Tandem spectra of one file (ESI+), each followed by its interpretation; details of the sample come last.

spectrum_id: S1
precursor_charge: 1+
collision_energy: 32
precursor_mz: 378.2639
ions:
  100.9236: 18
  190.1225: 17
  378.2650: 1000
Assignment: Ion formula probably C22H36NO4+. This scan alone may not settle the call. Retention 527 s.

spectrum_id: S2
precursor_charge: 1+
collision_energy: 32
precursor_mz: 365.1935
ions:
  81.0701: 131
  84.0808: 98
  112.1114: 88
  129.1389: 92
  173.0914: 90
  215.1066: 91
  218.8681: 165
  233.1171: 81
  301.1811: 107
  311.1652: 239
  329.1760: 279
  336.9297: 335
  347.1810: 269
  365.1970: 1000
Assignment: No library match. No formula scored well. Low-mass fragments fit 129.1389 C7H17N2+, 84.0808 C5H10N+, 81.0701 C6H9+. Commonly read as 84.0808 (lysine or pipecolate immonium), though other structures fit. Retention 528 s.

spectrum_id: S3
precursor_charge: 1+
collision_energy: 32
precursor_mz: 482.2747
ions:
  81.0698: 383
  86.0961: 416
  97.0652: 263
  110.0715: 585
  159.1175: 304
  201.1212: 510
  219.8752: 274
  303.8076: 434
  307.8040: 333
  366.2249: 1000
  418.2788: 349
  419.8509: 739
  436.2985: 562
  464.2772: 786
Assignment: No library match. No formula scored well. Low-mass fragments fit 159.1175 C12H15+, 110.0715 C5H8N3+, 97.0652 C6H9O+, 86.0961 C5H12N+, 81.0698 C6H9+. Commonly read as 110.0715 (histidine immonium), 86.0961 (leucine or isoleucine immonium), though other structures fit. Retention 527 s.

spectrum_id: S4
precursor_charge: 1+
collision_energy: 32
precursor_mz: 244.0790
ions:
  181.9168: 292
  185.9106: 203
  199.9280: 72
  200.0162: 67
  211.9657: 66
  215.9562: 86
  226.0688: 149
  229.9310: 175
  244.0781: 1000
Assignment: Ion formula probably C8H15NNaO6+. Retention 528 s.

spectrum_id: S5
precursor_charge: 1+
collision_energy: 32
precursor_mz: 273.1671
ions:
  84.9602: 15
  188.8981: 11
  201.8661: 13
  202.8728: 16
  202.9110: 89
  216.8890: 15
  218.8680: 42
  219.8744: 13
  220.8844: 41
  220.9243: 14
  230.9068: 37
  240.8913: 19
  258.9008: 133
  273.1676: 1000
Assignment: Likely inorganic or metal-containing ion. Confidence 0.80. Retention 532 s.

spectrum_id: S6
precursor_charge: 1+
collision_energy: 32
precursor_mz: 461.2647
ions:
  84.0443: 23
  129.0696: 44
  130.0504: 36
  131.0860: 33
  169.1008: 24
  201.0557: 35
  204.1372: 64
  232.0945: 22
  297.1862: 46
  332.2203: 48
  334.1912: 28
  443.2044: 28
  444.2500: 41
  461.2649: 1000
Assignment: C25H37N2O6+; most likely C25H36N2O6 as [M+H]+. No structure assigned. This scan alone may not settle the call. Confidence 0.70. Retention 530 s.
Peak formulas, by exact mass: 461.2649 C25H37N2O6+ (precursor); 297.1862 C20H25O2+; 201.0557 C12H9O3+; 169.1008 C13H13+; 131.0860 C10H11+; 130.0504 C5H8NO3+; 129.0696 C10H9+; 84.0443 C4H6NO+
Structure candidates for C25H36N2O6 [M+H]+, most likely first: 0.14 Platencin A5, C=C1CC23C=CC(=O)C(C)(CCCC(C)C(=O)NC(CCC(N)=O)C(=O)O)C2CC1CC3O; 0.86 other

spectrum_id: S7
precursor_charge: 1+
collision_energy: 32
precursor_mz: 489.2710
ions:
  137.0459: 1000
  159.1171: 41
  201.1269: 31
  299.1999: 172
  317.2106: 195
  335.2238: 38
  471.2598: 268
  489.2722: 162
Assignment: Ion formula probably C25H37N4O6+. Confidence 0.69. Retention 533 s.
Peak formulas, by exact mass: 489.2722 C25H37N4O6+ (precursor); 471.2598 C25H35N4O5+; 317.2106 C20H29O3+; 299.1999 C20H27O2+; 159.1171 C12H15+; 137.0459 C5H5N4O+

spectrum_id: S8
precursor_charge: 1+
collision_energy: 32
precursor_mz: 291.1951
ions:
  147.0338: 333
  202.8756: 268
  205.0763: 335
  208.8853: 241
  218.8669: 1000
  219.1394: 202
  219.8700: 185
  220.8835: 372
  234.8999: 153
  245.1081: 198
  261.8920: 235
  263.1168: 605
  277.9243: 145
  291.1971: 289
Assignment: Likely inorganic or metal-containing ion. Confidence 0.80. The spectrum may be mixed. Retention 528 s.

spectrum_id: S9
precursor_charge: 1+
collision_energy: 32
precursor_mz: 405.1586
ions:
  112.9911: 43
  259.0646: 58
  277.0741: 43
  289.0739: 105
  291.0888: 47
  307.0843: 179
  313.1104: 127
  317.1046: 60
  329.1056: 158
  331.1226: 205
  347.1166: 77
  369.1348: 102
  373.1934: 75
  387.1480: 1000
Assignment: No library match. No formula scored well. Precursor loses H2O to 387.1480. The spectrum may be mixed. Retention 533 s.

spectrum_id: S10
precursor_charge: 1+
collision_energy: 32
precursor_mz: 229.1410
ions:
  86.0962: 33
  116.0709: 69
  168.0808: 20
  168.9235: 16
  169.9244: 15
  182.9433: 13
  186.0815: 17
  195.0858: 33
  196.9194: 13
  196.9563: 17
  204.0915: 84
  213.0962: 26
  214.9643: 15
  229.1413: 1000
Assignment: Likely inorganic or metal-containing ion. This scan alone may not settle the call. Confidence 0.78. Retention 526 s.

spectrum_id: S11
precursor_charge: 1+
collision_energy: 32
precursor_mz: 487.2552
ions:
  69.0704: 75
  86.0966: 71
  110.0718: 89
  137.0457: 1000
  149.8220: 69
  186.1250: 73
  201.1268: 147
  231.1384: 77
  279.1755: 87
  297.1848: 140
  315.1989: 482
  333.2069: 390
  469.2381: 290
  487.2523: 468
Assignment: C25H35N4O6+; most likely C25H34N4O6 as [M+H]+. No structure assigned. This scan alone may not settle the call. Confidence 0.75. Retention 529 s.
Peak formulas, by exact mass: 487.2523 C25H35N4O6+ (precursor); 315.1989 C23H25N+•; 297.1848 C20H25O2+; 279.1755 C20H23O+; 231.1384 C15H19O2+; 201.1268 C14H17O+; 137.0457 C5H5N4O+; 110.0718 C5H8N3+; 86.0966 C5H12N+; 69.0704 C5H9+

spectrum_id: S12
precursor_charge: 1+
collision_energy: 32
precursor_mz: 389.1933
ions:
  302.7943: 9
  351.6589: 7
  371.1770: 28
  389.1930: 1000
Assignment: Ion formula probably C20H30NaO6+. This scan alone may not settle the call. Retention 527 s.

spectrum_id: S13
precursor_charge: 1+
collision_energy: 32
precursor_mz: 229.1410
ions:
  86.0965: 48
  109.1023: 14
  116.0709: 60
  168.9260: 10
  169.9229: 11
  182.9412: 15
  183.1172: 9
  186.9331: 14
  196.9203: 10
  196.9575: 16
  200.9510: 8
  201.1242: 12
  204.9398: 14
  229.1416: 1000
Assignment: Likely inorganic or metal-containing ion. This scan alone may not settle the call. Confidence 0.78. Retention 531 s.

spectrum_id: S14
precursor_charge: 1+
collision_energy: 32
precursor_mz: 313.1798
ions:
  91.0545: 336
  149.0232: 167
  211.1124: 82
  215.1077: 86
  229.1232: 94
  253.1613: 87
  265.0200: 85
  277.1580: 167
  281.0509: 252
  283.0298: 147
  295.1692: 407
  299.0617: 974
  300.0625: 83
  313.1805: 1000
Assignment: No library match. No formula scored well. Precursor loses H2O to 295.1692. Low-mass fragments fit 91.0545 C7H7+. Commonly read as 91.0545 (benzyl or tropylium), though other structures fit. The spectrum may be mixed. Retention 530 s.

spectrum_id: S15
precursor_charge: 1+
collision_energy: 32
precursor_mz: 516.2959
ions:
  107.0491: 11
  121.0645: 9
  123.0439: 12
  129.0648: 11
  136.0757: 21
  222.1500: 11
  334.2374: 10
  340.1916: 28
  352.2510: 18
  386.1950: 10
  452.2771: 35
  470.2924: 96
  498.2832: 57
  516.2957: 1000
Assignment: C29H42NO7+; most likely C29H41NO7 as [M+H]+. No structure assigned. Retention 531 s.

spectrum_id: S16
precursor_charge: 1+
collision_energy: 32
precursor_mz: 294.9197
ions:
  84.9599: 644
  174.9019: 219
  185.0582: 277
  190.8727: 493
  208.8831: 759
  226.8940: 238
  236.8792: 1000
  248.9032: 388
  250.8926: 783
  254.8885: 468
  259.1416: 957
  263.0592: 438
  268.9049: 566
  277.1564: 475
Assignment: Likely inorganic or metal-containing ion. Confidence 0.80. The spectrum may be mixed. Retention 532 s.

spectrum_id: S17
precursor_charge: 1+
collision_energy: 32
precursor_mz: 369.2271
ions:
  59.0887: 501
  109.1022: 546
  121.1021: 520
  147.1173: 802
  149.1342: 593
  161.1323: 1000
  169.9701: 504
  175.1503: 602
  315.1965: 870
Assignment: Ion formula probably C20H33O6+. Confidence 0.76. Retention 529 s.
Peak formulas, by exact mass: 315.1965 C20H27O3+; 161.1323 C12H17+; 147.1173 C11H15+; 121.1021 C9H13+; 109.1022 C8H13+
Structure candidates for C20H32O6 [M+H]+, most likely first: 0.20 CC1CC(O)C2C(C)(CO)CCCC2(C)C1(O)CCC1=CC(=O)OC1O; 0.04 COC(=O)OCC1(C)CC2CC(C1)C1CC(C)(COC3OC3O)CCC21; 0.76 other

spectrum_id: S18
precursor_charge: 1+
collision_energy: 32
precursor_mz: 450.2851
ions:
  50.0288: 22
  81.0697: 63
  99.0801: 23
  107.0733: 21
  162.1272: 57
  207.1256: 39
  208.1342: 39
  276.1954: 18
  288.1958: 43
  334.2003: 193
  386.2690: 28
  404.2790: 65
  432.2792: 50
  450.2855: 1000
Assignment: Ion formula probably C25H40NO6+. Confidence 0.83. Retention 532 s.
Peak formulas, by exact mass: 450.2855 C25H40NO6+ (precursor); 404.2790 C24H38NO4+; 386.2690 C24H36NO3+; 334.2003 C19H28NO4+; 288.1958 C18H26NO2+; 276.1954 C17H26NO2+; 208.1342 C12H18NO2+; 207.1256 C12H17NO2+•; 162.1272 C11H16N+; 107.0733 C7H9N+•; 99.0801 C6H11O+; 81.0697 C6H9+

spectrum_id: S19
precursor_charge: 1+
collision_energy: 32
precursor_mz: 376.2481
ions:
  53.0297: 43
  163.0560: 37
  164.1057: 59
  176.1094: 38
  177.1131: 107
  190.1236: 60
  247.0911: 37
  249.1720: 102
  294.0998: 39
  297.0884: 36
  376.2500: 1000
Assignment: Ion formula probably C22H34NO4+. This scan alone may not settle the call. Retention 526 s.

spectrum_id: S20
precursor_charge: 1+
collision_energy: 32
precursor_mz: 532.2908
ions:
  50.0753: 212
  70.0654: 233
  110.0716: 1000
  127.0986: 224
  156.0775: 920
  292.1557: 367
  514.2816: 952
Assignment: Ion formula probably C29H42NO8+. This ion alone may not settle the call. Confidence 0.72. The spectrum may be mixed. Retention 527 s.
Peak formulas, by exact mass: 514.2816 C29H40NO7+; 70.0654 C4H8N+

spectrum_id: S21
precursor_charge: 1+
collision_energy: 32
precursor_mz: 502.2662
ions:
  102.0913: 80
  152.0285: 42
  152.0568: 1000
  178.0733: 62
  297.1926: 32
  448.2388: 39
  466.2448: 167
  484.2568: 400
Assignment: C25H36N5O6+; most likely C25H35N5O6 as [M+H]+. No structure assigned. Confidence 0.74. Retention 527 s.
Peak formulas, by exact mass: 484.2568 C25H34N5O5+; 466.2448 C25H32N5O4+; 178.0733 C7H8N5O+; 152.0568 C5H6N5O+; 102.0913 C5H12NO+
Structure candidates for C25H35N5O6 [M+H]+, most likely first: 0.16 O=C(CCCC=CCC1C(=O)CC(O)C1C=CC(O)CCCCCO)Nc1nc2[nH]cnc2c(=O)[nH]1 (in silico); 0.84 other

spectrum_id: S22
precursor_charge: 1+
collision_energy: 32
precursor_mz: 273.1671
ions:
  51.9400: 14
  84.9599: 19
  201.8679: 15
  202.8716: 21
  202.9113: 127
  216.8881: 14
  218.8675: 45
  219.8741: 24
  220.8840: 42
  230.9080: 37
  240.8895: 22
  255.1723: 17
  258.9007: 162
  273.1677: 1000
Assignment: Likely inorganic or metal-containing ion. Confidence 0.80. Retention 528 s.

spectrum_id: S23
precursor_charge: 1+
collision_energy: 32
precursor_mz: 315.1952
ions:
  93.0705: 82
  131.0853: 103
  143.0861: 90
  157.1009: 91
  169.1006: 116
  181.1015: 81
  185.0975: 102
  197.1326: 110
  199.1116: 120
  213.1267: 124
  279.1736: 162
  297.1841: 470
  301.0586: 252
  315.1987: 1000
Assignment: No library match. No formula scored well. Precursor loses H2O to 297.1841, 2 H2O to 279.1736. Low-mass fragments fit 157.1009 C12H13+, 143.0861 C11H11+, 131.0853 C10H11+, 93.0705 C7H9+. Retention 529 s.

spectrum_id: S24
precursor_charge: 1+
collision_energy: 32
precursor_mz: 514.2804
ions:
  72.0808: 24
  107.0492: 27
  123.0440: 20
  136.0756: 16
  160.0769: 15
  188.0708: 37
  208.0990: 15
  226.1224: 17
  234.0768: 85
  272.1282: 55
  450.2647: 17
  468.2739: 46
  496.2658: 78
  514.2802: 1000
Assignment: Ion formula probably C29H40NO7+. This scan alone may not settle the call. Confidence 0.81. Retention 526 s.
Peak formulas, by exact mass: 514.2802 C29H40NO7+ (precursor); 468.2739 C28H38NO5+; 450.2647 C28H36NO4+; 272.1282 C16H18NO3+; 234.0768 C12H12NO4+; 226.1224 C15H16NO+; 188.0708 C11H10NO2+; 136.0756 C8H10NO+; 123.0440 C7H7O2+; 107.0492 C7H7O+; 72.0808 C4H10N+

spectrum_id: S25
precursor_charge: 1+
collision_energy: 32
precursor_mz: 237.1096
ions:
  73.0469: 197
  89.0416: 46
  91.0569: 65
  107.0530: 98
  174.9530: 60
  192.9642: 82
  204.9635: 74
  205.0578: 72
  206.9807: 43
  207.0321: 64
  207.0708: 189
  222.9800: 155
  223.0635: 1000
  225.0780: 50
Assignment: Likely siloxane background ion. Confidence 0.95. The spectrum may be mixed. Retention 530 s.

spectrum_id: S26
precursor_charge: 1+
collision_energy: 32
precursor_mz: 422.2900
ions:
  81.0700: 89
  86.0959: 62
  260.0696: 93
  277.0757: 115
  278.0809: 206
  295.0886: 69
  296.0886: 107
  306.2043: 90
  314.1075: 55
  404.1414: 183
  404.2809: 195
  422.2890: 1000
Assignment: Ion formula probably C24H40NO5+. This scan alone may not settle the call. Retention 531 s.

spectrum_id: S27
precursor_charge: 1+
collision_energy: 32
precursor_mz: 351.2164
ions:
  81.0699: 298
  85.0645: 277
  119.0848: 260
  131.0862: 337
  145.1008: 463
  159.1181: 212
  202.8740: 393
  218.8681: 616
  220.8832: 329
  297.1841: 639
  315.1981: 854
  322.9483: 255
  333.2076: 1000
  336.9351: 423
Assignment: C20H31O5+; most likely C20H30O5 as [M+H]+. No structure assigned. Retention 528 s.

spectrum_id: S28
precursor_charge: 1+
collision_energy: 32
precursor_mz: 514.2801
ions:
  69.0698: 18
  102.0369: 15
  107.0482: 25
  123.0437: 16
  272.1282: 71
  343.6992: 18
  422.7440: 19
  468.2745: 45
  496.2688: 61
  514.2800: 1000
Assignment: Ion formula C29H40NO7+; adduct and structure open. This scan alone may not settle the call. Confidence 0.91. Retention 531 s.
Peak formulas, by exact mass: 514.2800 C29H40NO7+ (precursor); 496.2688 C29H38NO6+; 468.2745 C28H38NO5+; 272.1282 C16H18NO3+; 123.0437 C7H7O2+; 69.0698 C5H9+

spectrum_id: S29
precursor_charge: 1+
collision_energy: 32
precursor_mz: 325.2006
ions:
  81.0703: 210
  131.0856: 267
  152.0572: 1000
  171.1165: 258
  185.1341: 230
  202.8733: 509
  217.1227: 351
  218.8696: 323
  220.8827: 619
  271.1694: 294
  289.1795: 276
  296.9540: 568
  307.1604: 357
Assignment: Ion formula probably C18H29O5+. This scan alone may not settle the call. Much of the strong signal is not assigned to this ion. Retention 526 s.

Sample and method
Source: Homo sapiens
Acquired on: Thermo Q Exactive HF-X Orbitrap
Study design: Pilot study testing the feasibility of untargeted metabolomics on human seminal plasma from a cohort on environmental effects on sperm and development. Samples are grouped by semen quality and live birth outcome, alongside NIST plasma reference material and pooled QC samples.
This injection: material: seminal plasma; birth outcome: Not-live birth; clinical group: normal semen quality; seminal quality: NSQ
Study: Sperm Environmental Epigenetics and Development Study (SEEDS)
